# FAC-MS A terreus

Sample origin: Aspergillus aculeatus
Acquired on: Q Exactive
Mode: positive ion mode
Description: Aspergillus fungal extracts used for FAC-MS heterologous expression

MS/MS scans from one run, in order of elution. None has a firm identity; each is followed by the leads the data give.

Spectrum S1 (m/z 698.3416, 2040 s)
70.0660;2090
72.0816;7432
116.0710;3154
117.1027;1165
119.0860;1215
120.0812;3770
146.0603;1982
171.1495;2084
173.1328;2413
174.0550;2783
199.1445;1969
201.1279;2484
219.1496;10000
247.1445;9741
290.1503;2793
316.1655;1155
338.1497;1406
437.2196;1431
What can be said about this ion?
Small ions: 173.1328 C13H17+, 120.0812 C8H10N+, 116.0710 C5H10NO2+, 72.0816 C4H10N+, 70.0660 C4H8N+. Commonly read as 120.0812 (phenylalanine immonium), 70.0660 (proline immonium), though other structures fit.

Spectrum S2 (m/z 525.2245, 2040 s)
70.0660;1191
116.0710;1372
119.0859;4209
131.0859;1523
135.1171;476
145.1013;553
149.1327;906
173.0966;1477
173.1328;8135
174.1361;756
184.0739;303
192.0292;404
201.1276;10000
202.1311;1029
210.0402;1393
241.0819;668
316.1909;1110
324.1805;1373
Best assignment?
Small ions: 173.1328 C13H17+, 131.0859 C10H11+, 119.0859 C9H11+, 116.0710 C5H10NO2+, 70.0660 C4H8N+.

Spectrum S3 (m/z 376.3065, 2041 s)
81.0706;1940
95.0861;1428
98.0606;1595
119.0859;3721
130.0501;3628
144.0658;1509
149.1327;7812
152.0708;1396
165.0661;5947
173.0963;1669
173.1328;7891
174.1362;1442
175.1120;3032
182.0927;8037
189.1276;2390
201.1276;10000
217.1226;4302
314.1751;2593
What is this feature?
Small ions: 173.1328 C13H17+, 130.0501 C5H8NO3+, 119.0859 C9H11+, 98.0606 C5H8NO+, 81.0706 C6H9+.

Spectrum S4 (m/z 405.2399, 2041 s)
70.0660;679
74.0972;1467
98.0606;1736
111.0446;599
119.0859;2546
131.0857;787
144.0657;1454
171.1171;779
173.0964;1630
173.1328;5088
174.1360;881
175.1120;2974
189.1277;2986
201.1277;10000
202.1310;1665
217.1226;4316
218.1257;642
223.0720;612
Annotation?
Small ions: 173.1328 C13H17+, 144.0657 C6H10NO3+, 119.0859 C9H11+, 98.0606 C5H8NO+, 74.0972 C4H12N+.

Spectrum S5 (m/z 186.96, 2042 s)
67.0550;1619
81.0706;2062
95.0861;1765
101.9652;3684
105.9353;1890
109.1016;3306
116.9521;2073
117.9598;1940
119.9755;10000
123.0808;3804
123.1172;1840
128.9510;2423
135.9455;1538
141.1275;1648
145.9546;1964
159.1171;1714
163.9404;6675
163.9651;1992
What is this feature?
No confident match or formula.

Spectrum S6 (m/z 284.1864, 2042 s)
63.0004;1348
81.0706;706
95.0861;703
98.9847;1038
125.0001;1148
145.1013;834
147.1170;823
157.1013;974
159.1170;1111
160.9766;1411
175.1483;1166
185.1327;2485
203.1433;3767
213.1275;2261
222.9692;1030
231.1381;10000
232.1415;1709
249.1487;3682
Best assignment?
Small ions: 147.1170 C11H15+, 95.0861 C7H11+, 81.0706 C6H9+.

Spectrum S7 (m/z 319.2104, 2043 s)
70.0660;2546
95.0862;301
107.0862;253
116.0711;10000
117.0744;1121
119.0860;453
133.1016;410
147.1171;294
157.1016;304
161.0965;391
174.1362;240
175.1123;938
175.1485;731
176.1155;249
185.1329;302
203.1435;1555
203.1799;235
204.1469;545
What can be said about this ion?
Small ions: 116.0711 C5H10NO2+, 70.0660 C4H8N+. Commonly read as 70.0660 (proline immonium), though other structures fit.

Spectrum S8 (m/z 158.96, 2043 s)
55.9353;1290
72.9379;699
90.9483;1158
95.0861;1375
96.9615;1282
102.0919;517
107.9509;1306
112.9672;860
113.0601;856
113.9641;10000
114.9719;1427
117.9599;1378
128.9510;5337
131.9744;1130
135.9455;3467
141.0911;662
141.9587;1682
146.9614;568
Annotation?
Not annotated.

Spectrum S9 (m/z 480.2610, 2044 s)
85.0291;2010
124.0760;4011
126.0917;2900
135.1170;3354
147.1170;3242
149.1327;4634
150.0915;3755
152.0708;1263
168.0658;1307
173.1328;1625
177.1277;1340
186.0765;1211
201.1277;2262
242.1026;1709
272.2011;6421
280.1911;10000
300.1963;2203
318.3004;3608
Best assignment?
Small ions: 173.1328 C13H17+, 147.1170 C11H15+, 126.0917 C7H12NO+, 124.0760 C7H10NO+, 85.0291 C4H5O2+.

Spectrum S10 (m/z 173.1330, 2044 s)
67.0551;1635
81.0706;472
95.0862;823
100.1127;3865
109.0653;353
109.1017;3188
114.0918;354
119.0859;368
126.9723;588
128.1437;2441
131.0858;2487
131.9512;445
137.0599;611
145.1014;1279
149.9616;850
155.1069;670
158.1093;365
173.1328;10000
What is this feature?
Small ions: 145.1014 C11H13+, 131.0858 C10H11+, 95.0862 C7H11+, 81.0706 C6H9+, 67.0551 C5H7+.

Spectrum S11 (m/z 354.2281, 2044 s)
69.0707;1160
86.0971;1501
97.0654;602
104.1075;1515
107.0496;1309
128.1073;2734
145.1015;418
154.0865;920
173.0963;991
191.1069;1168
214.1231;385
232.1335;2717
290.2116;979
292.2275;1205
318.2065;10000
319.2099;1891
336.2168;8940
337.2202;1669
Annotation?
Small ions: 107.0496 C7H7O+, 104.1075 C5H14NO+, 97.0654 C6H9O+, 86.0971 C5H12N+, 69.0707 C5H9+. Commonly read as 104.1075 (choline), 86.0971 (leucine or isoleucine immonium), though other structures fit.

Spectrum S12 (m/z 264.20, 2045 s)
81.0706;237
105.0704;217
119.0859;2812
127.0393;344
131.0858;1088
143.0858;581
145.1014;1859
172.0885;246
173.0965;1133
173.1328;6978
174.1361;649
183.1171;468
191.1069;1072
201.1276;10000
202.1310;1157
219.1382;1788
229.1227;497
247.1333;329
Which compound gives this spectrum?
Not annotated.

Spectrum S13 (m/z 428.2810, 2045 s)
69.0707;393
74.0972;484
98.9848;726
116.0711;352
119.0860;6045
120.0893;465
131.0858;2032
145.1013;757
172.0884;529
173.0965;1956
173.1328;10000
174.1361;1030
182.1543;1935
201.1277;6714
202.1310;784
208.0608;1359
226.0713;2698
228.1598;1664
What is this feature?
Small ions: 173.1328 C13H17+, 145.1013 C11H13+, 131.0858 C10H11+, 119.0860 C9H11+.

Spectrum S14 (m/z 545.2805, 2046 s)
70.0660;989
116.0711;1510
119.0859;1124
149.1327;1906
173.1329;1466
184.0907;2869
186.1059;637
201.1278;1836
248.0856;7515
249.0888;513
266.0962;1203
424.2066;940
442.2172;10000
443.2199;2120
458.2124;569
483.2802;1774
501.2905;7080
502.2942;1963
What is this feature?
Small ions: 173.1329 C13H17+, 119.0859 C9H11+, 116.0711 C5H10NO2+, 70.0660 C4H8N+.

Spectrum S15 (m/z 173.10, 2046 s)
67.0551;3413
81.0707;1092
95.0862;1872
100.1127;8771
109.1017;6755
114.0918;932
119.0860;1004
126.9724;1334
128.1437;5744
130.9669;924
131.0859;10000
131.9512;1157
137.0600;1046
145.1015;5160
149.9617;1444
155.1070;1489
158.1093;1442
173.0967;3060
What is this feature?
Small ions: 109.1017 C8H13+, 100.1127 C6H14N+, 95.0862 C7H11+, 81.0707 C6H9+, 67.0551 C5H7+.

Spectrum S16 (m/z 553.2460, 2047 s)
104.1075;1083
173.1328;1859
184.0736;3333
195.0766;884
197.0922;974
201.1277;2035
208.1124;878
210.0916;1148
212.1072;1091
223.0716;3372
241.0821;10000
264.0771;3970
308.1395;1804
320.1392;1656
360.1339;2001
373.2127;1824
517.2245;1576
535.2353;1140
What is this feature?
Small ions: 173.1328 C13H17+, 104.1075 C5H14NO+.

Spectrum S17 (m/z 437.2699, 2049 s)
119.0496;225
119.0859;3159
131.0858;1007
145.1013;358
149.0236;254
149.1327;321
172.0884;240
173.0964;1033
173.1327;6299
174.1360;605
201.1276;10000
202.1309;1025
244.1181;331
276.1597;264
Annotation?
Small ions: 173.1327 C13H17+, 131.0858 C10H11+, 119.0859 C9H11+.

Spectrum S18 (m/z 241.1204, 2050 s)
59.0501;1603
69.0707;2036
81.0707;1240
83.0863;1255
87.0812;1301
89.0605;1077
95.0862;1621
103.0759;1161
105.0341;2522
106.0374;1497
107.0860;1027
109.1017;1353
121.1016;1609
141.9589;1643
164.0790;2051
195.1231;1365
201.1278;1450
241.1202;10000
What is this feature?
Small ions: 121.1016 C9H13+, 109.1017 C8H13+, 95.0862 C7H11+, 69.0707 C5H9+, 59.0501 C3H7O+.

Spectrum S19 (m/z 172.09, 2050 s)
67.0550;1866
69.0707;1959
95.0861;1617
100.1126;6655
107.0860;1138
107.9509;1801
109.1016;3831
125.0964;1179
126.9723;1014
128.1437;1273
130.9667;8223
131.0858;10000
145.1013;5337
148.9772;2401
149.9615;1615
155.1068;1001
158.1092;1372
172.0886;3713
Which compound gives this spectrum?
Small ions: 131.0858 C10H11+, 109.1016 C8H13+, 95.0861 C7H11+, 69.0707 C5H9+, 67.0550 C5H7+.

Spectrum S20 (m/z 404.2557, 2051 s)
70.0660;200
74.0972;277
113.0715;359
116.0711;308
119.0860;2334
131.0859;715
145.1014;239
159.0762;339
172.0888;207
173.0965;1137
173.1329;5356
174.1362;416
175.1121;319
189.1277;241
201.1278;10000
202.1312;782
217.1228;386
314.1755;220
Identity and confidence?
Small ions: 173.1329 C13H17+, 131.0859 C10H11+, 119.0860 C9H11+.

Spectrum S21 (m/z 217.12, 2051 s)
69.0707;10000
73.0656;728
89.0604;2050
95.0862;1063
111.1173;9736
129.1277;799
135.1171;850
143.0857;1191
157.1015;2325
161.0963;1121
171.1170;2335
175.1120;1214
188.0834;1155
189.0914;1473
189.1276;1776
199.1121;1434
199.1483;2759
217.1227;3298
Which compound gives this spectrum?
Small ions: 143.0857 C11H11+, 111.1173 C8H15+, 95.0862 C7H11+, 89.0604 C4H9O2+, 69.0707 C5H9+. Commonly read as 89.0604 (polyethylene glycol unit), though other structures fit.

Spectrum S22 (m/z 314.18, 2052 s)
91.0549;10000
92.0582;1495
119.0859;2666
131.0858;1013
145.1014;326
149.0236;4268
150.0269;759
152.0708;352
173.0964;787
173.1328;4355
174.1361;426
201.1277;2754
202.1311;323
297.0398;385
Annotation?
Small ions: 119.0859 C9H11+, 91.0549 C7H7+. Commonly read as 91.0549 (benzyl or tropylium), though other structures fit.

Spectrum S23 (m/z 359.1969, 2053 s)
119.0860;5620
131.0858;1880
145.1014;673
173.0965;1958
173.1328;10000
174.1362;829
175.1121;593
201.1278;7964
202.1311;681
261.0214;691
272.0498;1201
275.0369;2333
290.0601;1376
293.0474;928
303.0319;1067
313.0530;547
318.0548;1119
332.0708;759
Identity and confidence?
Small ions: 173.1328 C13H17+, 145.1014 C11H13+, 131.0858 C10H11+, 119.0860 C9H11+.

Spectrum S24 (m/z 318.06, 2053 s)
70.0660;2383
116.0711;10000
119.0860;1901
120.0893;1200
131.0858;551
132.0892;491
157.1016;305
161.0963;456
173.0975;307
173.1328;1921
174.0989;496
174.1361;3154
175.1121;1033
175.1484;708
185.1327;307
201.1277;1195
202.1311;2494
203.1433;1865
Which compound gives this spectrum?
Small ions: 116.0711 C5H10NO2+, 70.0660 C4H8N+. Commonly read as 70.0660 (proline immonium), though other structures fit.

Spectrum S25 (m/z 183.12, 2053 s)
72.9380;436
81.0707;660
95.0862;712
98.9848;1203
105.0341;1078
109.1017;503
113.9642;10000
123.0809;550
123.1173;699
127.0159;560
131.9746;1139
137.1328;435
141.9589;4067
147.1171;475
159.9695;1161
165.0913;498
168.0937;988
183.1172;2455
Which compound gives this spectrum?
Small ions: 123.1173 C9H15+, 109.1017 C8H13+, 95.0862 C7H11+, 81.0707 C6H9+.
